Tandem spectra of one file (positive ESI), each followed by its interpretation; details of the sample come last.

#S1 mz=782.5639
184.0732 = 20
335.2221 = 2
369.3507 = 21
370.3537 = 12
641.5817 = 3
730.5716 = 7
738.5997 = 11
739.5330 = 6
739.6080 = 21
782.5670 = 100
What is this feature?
A weak lead: PC 36:4, C44H80NO8P, [M+H]+. It comes off at 7.9 min.

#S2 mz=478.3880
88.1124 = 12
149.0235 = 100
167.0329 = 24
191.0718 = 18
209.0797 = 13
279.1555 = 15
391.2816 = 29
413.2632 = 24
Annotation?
Best ion formula, uncertain: C29H52NO4+. A better scan would help confirm this. It comes off at 8.1 min.
Assigned peaks: m/z 88.1124 C5H14N+ | m/z 149.0235 C8H5O3+ | m/z 167.0329 C8H7O4+ | m/z 209.0797 C11H13O4+ | m/z 391.2816 C24H39O4+

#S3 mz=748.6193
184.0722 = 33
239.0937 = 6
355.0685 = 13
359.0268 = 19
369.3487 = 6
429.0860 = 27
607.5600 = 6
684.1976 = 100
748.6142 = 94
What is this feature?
Best ion formula, uncertain: C42H87NO7P+. A better scan would help confirm this. It comes off at 8.1 min.

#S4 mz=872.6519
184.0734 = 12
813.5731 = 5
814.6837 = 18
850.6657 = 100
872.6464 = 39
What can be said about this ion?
Best ion formula, uncertain: C50H92NNaO7P+. This ion alone may not settle the call. Much of the strong signal is not assigned to this ion. It comes off at 8.2 min.

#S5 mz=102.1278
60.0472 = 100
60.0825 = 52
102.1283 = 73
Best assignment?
Best ion formula, uncertain: C6H16N+. Much of the strong signal is not assigned to this ion. It comes off at 8.3 min.

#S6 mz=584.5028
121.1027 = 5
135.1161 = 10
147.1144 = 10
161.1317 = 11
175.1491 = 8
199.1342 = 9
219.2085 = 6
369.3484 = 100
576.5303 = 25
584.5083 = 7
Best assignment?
Best ion formula, uncertain: C38H66NO3+. A better scan would help confirm this. It comes off at 8.3 min.
Assigned peaks: m/z 135.1161 C10H15+ | m/z 161.1317 C12H17+ | m/z 369.3484 C27H45+ | m/z 584.5083 precursor

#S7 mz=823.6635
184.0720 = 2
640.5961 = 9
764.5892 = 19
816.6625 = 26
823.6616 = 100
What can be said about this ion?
Composition C46H93N2NaO6P+; not identified further. Likely class: Sphingolipids. It comes off at 8.4 min.
Assigned peaks: m/z 764.5892 C43H84NNaO6P+ | m/z 823.6616 precursor

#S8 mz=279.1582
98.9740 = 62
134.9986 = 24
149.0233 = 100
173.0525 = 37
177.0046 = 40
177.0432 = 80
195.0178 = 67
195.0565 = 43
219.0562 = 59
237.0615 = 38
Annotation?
Likely formula C16H22O4 ([M+H]+, ion C16H23O4+). Much of the strong signal is not assigned to this ion. It comes off at 8.4 min.

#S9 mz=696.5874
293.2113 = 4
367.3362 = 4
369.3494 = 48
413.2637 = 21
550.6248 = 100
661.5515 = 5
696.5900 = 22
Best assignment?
Composition C45H78NO4+; not identified further. Much of the strong signal is not assigned to this ion. It comes off at 8.4 min.

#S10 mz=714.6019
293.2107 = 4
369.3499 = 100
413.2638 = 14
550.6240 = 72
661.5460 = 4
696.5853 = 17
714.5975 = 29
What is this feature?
Best ion formula, uncertain: C45H80NO5+. This ion alone may not settle the call. It comes off at 8.4 min.

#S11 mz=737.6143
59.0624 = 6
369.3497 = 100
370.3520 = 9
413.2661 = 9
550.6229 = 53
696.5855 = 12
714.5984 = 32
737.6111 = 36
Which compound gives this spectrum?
Best ion formula, uncertain: C47H81N2O4+. This ion alone may not settle the call. It comes off at 8.4 min.
Assigned peaks: m/z 369.3497 C27H45+ | m/z 413.2661 C26H37O4+ | m/z 737.6111 precursor

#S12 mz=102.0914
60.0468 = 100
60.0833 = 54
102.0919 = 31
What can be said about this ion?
Best ion formula, uncertain: C5H12NO+. Much of the strong signal is not assigned to this ion. It comes off at 8.4 min.

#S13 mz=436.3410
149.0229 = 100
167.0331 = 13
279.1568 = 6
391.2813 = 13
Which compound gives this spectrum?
Likely formula C26H42O4 ([M+NH4]+, ion C26H46NO4+). Likely class: Benzene and substituted derivatives. A better scan would help confirm this. It comes off at 8.4 min.
Assigned peaks: m/z 149.0229 C8H5O3+ | m/z 167.0331 C8H7O4+ | m/z 279.1568 C16H23O4+ | m/z 391.2813 C24H39O4+

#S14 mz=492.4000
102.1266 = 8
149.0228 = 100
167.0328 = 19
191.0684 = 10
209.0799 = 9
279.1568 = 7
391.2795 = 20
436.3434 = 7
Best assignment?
Best ion formula, uncertain: C30H54NO4+. A better scan would help confirm this. It comes off at 8.4 min.
Assigned peaks: m/z 149.0228 C8H5O3+ | m/z 167.0328 C8H7O4+ | m/z 209.0799 C11H13O4+ | m/z 279.1568 C16H23O4+ | m/z 436.3434 C26H46NO4+

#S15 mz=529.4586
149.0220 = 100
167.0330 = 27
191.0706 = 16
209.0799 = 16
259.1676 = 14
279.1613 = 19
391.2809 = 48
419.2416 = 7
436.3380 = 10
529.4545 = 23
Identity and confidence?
Likely formula C35H60O3 ([M+H]+, ion C35H61O3+). It comes off at 8.4 min.
Ranked candidates for C35H60O3 [M+H]+: CCCCCCCCCCCCCCCCCCOC(=O)C=Cc1cc(C(C)(C)C)c(O)c(C(C)(C)C)c1 0.51 | CCCCCCCCCCCCCCCC(CC)OC(=O)C=Cc1cc(C(C)(C)C)c(O)c(C(C)(C)C)c1 0.03 | none of these 0.46
Assigned peaks: m/z 149.0220 C8H5O3+ | m/z 191.0706 C11H11O3+ | m/z 259.1676 C17H23O2+ | m/z 529.4545 precursor

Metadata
Organism: Homo sapiens
Material: plasma
Title: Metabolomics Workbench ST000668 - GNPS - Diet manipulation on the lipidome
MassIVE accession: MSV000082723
